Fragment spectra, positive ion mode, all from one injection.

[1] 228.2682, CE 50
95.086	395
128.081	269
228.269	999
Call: Composition C15H34N+; not identified further. A better scan would help confirm this. The spectrum may be mixed. Eluted at 3.8 min.

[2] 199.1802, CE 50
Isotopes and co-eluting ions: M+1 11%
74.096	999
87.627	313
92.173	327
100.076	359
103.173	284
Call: C11H23N2O+; most likely C11H22N2O as [M+H]+. No structure assigned. Likely class: Organic carbonic acids and derivatives. Confidence 0.89. Eluted at 3.9 min.
Structure candidates for C11H22N2O [M+H]+, most likely first: 0.22 3-cyclohexyl-1,1-diethylurea, CCN(CC)C(=O)NC1CCCCC1; 0.78 something else
Fragment ions: m/z 74.096 C4H12N+ (C7H11NO lost); m/z 100.076 C5H10NO+ (C6H13N lost)

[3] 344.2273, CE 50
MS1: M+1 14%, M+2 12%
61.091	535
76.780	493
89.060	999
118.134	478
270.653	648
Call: Tentatively heptaethylene glycol, OCCOCCOCCOCCOCCOCCOCCO (C14H30O8, [M+NH4]+). Some main peaks are unassigned, so the spectrum may be mixed. Eluted at 3.9 min.

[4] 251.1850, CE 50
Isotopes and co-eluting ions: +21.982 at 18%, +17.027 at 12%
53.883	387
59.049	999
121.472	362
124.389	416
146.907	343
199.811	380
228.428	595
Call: Tentative composition C12H27O5+. Some main peaks are unassigned, so the spectrum may be mixed. Eluted at 3.9 min.

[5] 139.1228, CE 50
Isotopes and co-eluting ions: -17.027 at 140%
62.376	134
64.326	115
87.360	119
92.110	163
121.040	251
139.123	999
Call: Composition C8H15N2+; not identified further. A better scan would help confirm this. Eluted at 3.9 min.

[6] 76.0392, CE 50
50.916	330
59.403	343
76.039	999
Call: Composition C2H6NO2+; not identified further. A better scan would help confirm this. Eluted at 3.9 min.

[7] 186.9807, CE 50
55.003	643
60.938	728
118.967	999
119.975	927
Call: Reads as inorganic or metal-containing ion. Confidence 0.65. The spectrum may be mixed. Eluted at 3.9 min.

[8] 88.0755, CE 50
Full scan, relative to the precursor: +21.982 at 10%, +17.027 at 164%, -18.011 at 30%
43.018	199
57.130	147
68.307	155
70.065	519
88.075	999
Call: C4H10NO+; most likely C4H9NO as [M+H]+. No structure assigned. Confidence 0.88. Eluted at 3.9 min.
Structure candidates for C4H9NO [M+H]+, most likely first: 0.12 Dimethylacetamide, CC(=O)N(C)C; 0.07 3-aminobutan-2-one, CC(=O)C(C)N; 0.04 pyrrolidin-3-ol, OC1CCNC1; 0.03 2-(1-Aziridinyl)ethanol, OCCN1CC1; 0.74 something else
Fragment ions: m/z 43.018 C2H3O+ (C2H7N lost); m/z 70.065 C4H8N+ (H2O lost); m/z 88.075 C4H10NO+ (precursor)

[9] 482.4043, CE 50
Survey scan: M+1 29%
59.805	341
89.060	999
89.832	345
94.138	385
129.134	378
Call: Composition C25H56NO7+; not identified further. A better scan would help confirm this. Some main peaks are unassigned, so the spectrum may be mixed. Eluted at 3.9 min.

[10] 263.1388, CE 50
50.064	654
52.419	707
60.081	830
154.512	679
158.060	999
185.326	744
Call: Tentative composition C14H19N2O3+. A better scan would help confirm this. Some main peaks are unassigned, so the spectrum may be mixed. Eluted at 3.9 min.

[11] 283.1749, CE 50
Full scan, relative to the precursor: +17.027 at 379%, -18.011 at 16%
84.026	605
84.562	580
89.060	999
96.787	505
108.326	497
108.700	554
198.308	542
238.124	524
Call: Tentative composition C12H27O7+. Some main peaks are unassigned, so the spectrum may be mixed. Eluted at 3.9 min.

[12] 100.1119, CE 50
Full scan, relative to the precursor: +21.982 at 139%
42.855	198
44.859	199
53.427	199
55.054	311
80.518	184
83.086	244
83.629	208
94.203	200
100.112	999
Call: Composition C6H14N+; not identified further. Eluted at 3.9 min.

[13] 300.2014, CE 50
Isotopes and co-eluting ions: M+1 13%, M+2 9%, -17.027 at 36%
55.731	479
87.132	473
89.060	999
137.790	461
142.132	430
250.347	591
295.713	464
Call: Tentative composition C12H30NO7+. A better scan would help confirm this. Some main peaks are unassigned, so the spectrum may be mixed. Eluted at 3.9 min.

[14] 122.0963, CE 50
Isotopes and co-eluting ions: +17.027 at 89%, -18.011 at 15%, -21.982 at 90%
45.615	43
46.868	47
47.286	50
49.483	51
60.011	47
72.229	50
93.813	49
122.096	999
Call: Tentative composition C8H12N+. This ion alone may not settle the call. Eluted at 3.9 min.

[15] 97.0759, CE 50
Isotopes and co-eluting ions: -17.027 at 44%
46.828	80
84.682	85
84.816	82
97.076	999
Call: Composition C5H9N2+; not identified further. A better scan would help confirm this. Eluted at 3.9 min.

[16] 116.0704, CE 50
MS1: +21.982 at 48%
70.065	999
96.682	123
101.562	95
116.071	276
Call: [M+H]+ of C5H9NO2, probably Proline, O=C(O)C1CCCN1. Likely class: Carboxylic acids and derivatives. A better scan would help confirm this. Confidence 0.89. Eluted at 3.9 min.
Structure candidates for C5H9NO2 [M+H]+, most likely first: 0.89 Proline, O=C(O)C1CCCN1; 0.11 something else
Fragment ions: m/z 70.065 C4H8N+ pyrrolinium (proline/pyrrolidine immonium); m/z 116.071 C5H10NO2+ (precursor)

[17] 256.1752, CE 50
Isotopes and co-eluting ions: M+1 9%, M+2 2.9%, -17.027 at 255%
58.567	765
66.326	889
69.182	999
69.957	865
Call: Tentative composition C10H26NO6+. This ion alone may not settle the call. Some main peaks are unassigned, so the spectrum may be mixed. Eluted at 3.9 min.

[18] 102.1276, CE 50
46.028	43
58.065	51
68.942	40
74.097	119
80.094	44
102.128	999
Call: C6H16N+; most likely C6H15N as [M+H]+. No structure assigned. Confidence 0.86. Eluted at 3.9 min.
Structure candidates for C6H15N [M+H]+, most likely first: 0.41 Triethylamine, CCN(CC)CC; 0.17 hexylamine, CCCCCCN; 0.04 methanidyl(pentan-2-yl)azanium, [CH2-][NH2+]C(C)CCC; 0.38 something else
Fragment ions: m/z 58.065 C3H8N+ (C3H8 lost); m/z 74.097 C4H12N+ (C2H4 lost); m/z 102.128 C6H16N+ (precursor)

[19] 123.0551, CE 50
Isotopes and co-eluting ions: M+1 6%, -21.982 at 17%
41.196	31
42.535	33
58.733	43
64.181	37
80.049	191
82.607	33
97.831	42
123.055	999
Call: Composition C6H7N2O+; not identified further. A better scan would help confirm this. Eluted at 3.9 min.

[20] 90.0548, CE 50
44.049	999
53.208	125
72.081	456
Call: Tentatively Alanine, CC(N)C(=O)O (C3H7NO2, [M+H]+). Confidence 0.51. Eluted at 3.9 min.
Structure candidates for C3H7NO2 [M+H]+, most likely first: 0.51 Alanine, CC(N)C(=O)O; 0.13 Sarcosine, CNCC(=O)O; 0.36 something else
Fragment ions: m/z 44.049 C2H6N+ (CH2O2 lost)

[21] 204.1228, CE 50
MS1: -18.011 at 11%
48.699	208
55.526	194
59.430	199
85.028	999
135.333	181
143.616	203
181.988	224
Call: Composition C9H18NO4+; not identified further. A better scan would help confirm this. Some main peaks are unassigned, so the spectrum may be mixed. Eluted at 3.9 min.

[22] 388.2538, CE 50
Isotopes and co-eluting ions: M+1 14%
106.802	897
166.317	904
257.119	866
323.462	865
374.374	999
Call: Tentative composition C16H38NO9+. A better scan would help confirm this. Some main peaks are unassigned, so the spectrum may be mixed. Eluted at 3.9 min.

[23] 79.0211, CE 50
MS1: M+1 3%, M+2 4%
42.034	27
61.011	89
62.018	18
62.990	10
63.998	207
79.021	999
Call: [M+H]+ of C2H6OS, probably Dimethyl sulfoxide, C[S+](C)[O-]. Confidence 0.90. Eluted at 3.9 min.
Structure candidates for C2H6OS [M+H]+, most likely first: 0.90 Dimethyl sulfoxide, C[S+](C)[O-]; 0.10 something else
Fragment ions: m/z 61.011 C2H5S+ (H2O lost); m/z 62.990 CH3OS+ (CH4 lost); m/z 79.021 C2H7OS+ (precursor)

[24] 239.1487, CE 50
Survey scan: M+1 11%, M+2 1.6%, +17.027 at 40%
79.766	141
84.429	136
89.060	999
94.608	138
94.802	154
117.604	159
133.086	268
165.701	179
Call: C10H23O6+; most likely C10H22O6 as [M+H]+. No structure assigned. A better scan would help confirm this. Confidence 0.75. Eluted at 3.9 min.
Structure candidates for C10H22O6 [M+H]+, most likely first: 0.47 pentaethylene glycol, OCCOCCOCCOCCOCCO; 0.53 something else
Fragment ions: m/z 89.060 C4H9O2+ (C6H14O4 lost); m/z 133.086 C6H13O3+ (C4H10O3 lost)

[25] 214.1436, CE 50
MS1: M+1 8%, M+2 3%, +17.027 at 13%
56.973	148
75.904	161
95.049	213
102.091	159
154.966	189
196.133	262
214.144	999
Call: Tentative composition C11H20NO3+. Confidence 0.73. Eluted at 3.9 min.
Structure candidates for C11H19NO3 [M+H]+, most likely first: 0.11 2-(1,4-oxazepan-4-yl)cyclopentane-1-carboxylic acid, O=C(O)C1CCCC1N1CCCOCC1; 0.89 something else
Fragment ions: m/z 95.049 C6H7O+ (C5H13NO2 lost); m/z 102.091 C5H12NO+ (C6H8O2 lost); m/z 196.133 C11H18NO2+ (H2O lost); m/z 214.144 C11H20NO3+ (precursor)

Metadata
Species: Homo sapiens (uninfected)
Acquired on: Thermo Orbitrap Exploris 240
Sample metadata: material: red blood cells; time: 12 h; dose: 41 µM; health: uninfected; chromatography: HILIC; Atlantis Premier BEH Z-HILIC (100 x 2.1mm, 1.7um)
Dataset: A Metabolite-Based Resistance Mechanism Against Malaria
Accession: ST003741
